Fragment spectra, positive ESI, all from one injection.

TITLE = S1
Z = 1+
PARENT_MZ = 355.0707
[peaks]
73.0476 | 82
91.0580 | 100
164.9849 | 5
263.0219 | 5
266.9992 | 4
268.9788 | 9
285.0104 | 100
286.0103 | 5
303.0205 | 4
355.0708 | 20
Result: Likely siloxane background ion. (p = 0.95). Retention 42 s.

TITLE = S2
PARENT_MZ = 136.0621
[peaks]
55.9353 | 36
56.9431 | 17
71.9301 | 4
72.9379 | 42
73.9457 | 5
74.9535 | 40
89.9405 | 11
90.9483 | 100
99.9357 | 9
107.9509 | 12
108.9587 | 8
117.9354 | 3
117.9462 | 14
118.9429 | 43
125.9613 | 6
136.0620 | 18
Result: Best ion formula, uncertain: C5H6N5+. Much of the strong signal is not assigned to this ion. Retention 46 s.

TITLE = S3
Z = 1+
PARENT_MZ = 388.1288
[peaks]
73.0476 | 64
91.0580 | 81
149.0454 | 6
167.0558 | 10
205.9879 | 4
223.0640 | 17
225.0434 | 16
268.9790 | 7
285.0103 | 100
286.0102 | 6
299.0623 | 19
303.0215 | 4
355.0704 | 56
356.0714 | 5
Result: Likely siloxane background ion. (p = 0.95). Retention 66 s.

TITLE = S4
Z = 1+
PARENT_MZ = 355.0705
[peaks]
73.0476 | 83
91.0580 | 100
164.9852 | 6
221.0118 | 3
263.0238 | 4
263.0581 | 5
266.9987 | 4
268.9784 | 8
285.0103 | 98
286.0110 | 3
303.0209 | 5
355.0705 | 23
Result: Likely siloxane background ion. (p = 0.95). Retention 74 s.

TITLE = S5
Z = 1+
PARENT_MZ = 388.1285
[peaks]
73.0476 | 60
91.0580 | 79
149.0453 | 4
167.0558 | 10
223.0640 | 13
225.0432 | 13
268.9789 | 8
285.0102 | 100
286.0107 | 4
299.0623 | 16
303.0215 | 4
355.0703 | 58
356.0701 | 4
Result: Likely siloxane background ion. (p = 0.95). Retention 116 s.

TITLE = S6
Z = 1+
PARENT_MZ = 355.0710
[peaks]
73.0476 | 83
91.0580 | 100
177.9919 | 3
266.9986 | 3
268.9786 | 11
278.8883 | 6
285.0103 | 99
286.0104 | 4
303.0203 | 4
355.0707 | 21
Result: Likely siloxane background ion. (p = 0.95). Retention 142 s.

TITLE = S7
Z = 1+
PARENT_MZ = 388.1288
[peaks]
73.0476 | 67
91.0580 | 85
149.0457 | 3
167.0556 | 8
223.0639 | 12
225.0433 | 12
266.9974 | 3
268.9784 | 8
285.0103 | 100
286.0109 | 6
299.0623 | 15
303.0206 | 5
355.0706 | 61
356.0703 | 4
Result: Likely siloxane background ion. (p = 0.95). Retention 147 s.

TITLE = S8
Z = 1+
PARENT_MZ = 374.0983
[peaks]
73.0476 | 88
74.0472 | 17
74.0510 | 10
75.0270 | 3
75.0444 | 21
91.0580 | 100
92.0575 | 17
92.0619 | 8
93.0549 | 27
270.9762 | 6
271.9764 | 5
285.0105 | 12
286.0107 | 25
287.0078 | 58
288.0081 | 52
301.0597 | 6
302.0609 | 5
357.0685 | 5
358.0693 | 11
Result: Fragments with one fitting formula: 93.0549 C3H9O3+, 75.0444 C3H7O2+. Retention 172 s.

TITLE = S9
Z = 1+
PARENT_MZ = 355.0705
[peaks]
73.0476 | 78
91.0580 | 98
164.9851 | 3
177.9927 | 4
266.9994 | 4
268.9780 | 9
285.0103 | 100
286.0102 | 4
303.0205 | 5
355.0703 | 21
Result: Likely siloxane background ion. (p = 0.95). Retention 227 s.

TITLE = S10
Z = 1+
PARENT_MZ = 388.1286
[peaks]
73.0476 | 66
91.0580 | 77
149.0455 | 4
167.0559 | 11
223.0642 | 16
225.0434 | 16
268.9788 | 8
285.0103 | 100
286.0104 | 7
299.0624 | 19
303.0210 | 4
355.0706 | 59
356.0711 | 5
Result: Likely siloxane background ion. (p = 0.95). Retention 259 s.

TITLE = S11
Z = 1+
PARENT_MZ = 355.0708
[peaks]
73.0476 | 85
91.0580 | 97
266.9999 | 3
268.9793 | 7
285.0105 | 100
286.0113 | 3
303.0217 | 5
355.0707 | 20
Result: Likely siloxane background ion. (p = 0.95). Retention 296 s.

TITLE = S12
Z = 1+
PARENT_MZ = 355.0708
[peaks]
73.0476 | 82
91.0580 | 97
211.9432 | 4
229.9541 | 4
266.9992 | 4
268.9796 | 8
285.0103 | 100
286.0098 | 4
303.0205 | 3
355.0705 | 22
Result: Likely siloxane background ion. (p = 0.95). Retention 346 s.

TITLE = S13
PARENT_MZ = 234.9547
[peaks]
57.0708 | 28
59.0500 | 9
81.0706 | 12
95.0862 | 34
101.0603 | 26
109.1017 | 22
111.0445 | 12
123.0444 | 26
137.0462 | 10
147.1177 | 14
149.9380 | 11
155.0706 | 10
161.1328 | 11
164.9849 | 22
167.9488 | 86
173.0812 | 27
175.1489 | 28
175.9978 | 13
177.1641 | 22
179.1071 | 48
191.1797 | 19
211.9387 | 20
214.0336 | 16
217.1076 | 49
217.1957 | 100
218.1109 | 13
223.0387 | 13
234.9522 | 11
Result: Reads as iron adduct ion (FeC6H6NO4Na+). (p = 0.56). Retention 374 s.

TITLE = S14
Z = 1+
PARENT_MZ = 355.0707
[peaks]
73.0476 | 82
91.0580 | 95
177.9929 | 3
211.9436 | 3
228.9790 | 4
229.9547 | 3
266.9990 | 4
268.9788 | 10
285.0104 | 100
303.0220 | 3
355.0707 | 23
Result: Likely siloxane background ion. (p = 0.95). Retention 378 s.

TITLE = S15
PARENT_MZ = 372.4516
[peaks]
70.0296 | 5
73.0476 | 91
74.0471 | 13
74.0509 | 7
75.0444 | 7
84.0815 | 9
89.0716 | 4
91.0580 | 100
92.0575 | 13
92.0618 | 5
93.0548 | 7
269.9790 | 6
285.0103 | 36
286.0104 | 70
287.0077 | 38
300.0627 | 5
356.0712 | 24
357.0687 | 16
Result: Fragments with one fitting formula: 93.0548 C3H9O3+, 84.0815 C5H10N+, 75.0444 C3H7O2+, 70.0296 C3H4NO+. Retention 394 s.

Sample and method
Organism or sample type: Mus musculus
MS platform: Q-Exactive
Study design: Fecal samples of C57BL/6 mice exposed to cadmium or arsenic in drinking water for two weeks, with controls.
This injection: method: nanoLC Q-Exactive positive DDA; material: feces; time: 2 weeks exposure; medium: drinking water; strain: C57BL/6
Project: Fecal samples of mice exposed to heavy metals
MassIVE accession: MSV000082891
